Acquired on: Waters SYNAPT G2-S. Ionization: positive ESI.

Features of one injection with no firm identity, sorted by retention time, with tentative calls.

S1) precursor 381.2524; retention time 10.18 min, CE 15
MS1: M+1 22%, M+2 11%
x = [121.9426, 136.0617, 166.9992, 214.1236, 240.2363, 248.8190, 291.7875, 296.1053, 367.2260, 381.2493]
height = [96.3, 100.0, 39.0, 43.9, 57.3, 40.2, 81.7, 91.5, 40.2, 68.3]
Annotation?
Best ion formula, uncertain: C19H38KN2O3+. This ion alone may not settle the call. Some main peaks are unassigned, so the spectrum may be mixed.

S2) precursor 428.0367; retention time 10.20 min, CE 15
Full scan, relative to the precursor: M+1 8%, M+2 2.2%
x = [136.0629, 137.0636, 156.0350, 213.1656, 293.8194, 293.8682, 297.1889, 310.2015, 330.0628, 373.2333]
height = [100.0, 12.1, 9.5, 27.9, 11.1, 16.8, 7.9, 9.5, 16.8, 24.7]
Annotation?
Tentatively Adenosine 3',5'-diphosphate, Nc1ncnc2c1ncn2C1OC(COP(=O)(O)O)C(OP(=O)(O)O)C1O or a related isomer (C10H15N5O10P2, [M+H]+).

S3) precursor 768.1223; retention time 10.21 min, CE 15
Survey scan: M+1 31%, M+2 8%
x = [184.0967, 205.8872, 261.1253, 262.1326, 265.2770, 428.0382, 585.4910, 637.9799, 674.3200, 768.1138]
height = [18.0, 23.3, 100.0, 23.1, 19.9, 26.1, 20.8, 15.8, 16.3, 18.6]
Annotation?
Tentatively Coenzyme a, CC(C)(COP(=O)(O)OP(=O)(O)OCC1OC(n2cnc3c(N)ncnc32)C(O)C1OP(=O)(O)O)C(O)C(=O)NCCC(=O)NCCS (C21H36N7O16P3S, [M+H]+). Class: Purine nucleotides.
Chance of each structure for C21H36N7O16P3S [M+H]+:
- Coenzyme a, CC(C)(COP(=O)(O)OP(=O)(O)OCC1OC(n2cnc3c(N)ncnc32)C(O)C1OP(=O)(O)O)C(O)C(=O)NCCC(=O)NCCS (0.58)
- CC(C)(COP(=O)(O)OP(=O)(O)OCC1OC(n2cnc3c(N)ncnc32)C(OP(=O)(O)O)C1O)C(O)C(=O)NCCC(=O)NCCS (0.20)
- CC(C)(CC(O)C(=O)NCCC(=O)NCCS)OP(=O)(O)OP(=O)(O)OCC1OC(n2cnc3c(N)ncnc32)C(O)C1OP(=O)(O)O (0.11)
- CC(C)(COP(=O)(OCC1OC(n2cnc3c(N)ncnc32)C(O)C1OP(=O)(O)O)OP(=O)(O)O)C(O)C(=O)NCCC(=O)NCCS (0.06)
- none of these (0.05)

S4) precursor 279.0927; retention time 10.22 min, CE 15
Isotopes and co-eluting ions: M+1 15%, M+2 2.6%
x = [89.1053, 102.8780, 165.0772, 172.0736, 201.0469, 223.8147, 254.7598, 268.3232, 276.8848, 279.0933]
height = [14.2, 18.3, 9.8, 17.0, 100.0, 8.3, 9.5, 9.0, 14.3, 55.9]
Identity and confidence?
Tentatively Triphenylphosphine oxide, O=P(c1ccccc1)(c1ccccc1)c1ccccc1 (C18H15OP, [M+H]+). Class: Benzene and substituted derivatives.
Peak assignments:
- m/z 201.0469 C12H10OP+ loss of C6H6
- m/z 279.0933 C18H16OP+ precursor
Chance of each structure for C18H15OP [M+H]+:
- Triphenylphosphine oxide, O=P(c1ccccc1)(c1ccccc1)c1ccccc1 (0.58)
- none of these (0.42)

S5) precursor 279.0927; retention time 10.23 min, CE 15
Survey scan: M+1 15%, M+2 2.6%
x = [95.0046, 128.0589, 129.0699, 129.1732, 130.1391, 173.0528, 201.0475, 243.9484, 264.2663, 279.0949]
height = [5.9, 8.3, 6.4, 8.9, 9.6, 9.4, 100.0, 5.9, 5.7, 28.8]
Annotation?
[M+H]+ of C18H15OP, probably Triphenylphosphine oxide, O=P(c1ccccc1)(c1ccccc1)c1ccccc1. Class: Benzene and substituted derivatives.
Peak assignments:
- m/z 201.0475 C12H10OP+ (piece *P(=O)(c1ccccc1)c1ccccc1)
- m/z 279.0949 C18H16OP+ precursor
Chance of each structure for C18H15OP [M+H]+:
- Triphenylphosphine oxide, O=P(c1ccccc1)(c1ccccc1)c1ccccc1 (0.79)
- none of these (0.21)

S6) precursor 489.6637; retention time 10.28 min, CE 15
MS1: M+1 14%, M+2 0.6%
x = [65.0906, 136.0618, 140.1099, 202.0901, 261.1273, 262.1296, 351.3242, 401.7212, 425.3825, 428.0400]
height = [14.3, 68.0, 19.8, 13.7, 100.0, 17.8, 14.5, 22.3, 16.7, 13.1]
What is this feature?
Reads as multiply charged ion. This ion alone may not settle the call.

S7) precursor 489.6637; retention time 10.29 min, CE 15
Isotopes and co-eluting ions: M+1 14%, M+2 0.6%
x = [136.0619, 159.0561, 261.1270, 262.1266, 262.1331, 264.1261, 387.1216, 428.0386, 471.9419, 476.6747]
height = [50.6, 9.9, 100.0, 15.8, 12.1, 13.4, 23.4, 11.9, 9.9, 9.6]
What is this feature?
Reads as multiply charged ion. This ion alone may not settle the call.

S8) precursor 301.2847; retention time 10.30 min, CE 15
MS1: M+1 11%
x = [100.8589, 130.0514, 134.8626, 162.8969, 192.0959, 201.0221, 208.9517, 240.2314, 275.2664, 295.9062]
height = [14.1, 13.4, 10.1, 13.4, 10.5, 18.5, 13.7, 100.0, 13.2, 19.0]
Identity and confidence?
Best ion formula, uncertain: C17H37N2O2+.
Peak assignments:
- m/z 240.2314 C15H30NO+ loss of C2H7NO
- m/z 275.2664 C15H35N2O2+ loss of C2H2
Chance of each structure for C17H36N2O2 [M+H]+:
- lauramidopropyl dimethylamine oxide, CCCCCCCCCCCC(=O)NCCC[N+](C)(C)[O-] (0.38)
- none of these (0.62)
